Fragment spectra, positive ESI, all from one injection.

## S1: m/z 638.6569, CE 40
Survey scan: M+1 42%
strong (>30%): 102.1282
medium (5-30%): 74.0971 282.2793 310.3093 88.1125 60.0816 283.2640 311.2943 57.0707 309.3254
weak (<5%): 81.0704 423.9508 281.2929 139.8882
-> Small ions: 102.1282 C6H16N+, 88.1125 C5H14N+, 74.0971 C4H12N+, 60.0816 C3H10N+, 57.0707 C4H9+. Candidate ion formulas, none certain: C45H84N+ 0.43. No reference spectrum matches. Retention time: 14.1 min.

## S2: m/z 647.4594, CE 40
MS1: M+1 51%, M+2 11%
strong (>30%): 647.4573 [precursor] 147.1167 [C11H15+] 57.0708 [C4H9+] 235.0513 [C12H12O3P+]
medium (5-30%): 291.1136 [C16H20O3P+] 347.1771 [C20H28O3P+] 441.2885 91.0547 [C7H7+] 59.0611 95.0497 105.0701 [C8H9+] 119.0858 [C9H11+] 81.0706 [C6H9+]
weak (<5%): 88.1125 67.0549 [C5H7+] 69.0705 [C5H9+] 189.1635 [C14H21+] 117.0694 [C9H9+]
-> Tentatively Irgafos 168, CC(C)(C)c1ccc(OP(Oc2ccc(C(C)(C)C)cc2C(C)(C)C)Oc2ccc(C(C)(C)C)cc2C(C)(C)C)c(C(C)(C)C)c1 (C42H63O3P, [M+H]+). Retention time: 14.2 min.
Possible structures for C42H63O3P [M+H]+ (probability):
- Irgafos 168, CC(C)(C)c1ccc(OP(Oc2ccc(C(C)(C)C)cc2C(C)(C)C)Oc2ccc(C(C)(C)C)cc2C(C)(C)C)c(C(C)(C)C)c1: 0.51
- none of these: 0.49

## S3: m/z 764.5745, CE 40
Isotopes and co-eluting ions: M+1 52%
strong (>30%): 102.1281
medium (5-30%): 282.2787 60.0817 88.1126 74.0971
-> Small ions: 102.1281 C6H16N+, 88.1126 C5H14N+, 74.0971 C4H12N+, 60.0817 C3H10N+. Formula: undetermined. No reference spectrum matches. Retention time: 14.2 min.

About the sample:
Organism: Mus musculus
MS platform: Thermo Q Exactive Plus Orbitrap
Study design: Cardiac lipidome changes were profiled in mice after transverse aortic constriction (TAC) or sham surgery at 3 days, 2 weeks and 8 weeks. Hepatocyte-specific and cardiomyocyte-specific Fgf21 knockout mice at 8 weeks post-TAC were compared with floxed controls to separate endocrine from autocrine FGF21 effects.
Time: 2 weeks post-surgery
Genotype: Fgf21 floxed control (wild type)
Treatment: sham surgery (control)
Method: positive ion mode, reversed phase C18
Material: heart
Study: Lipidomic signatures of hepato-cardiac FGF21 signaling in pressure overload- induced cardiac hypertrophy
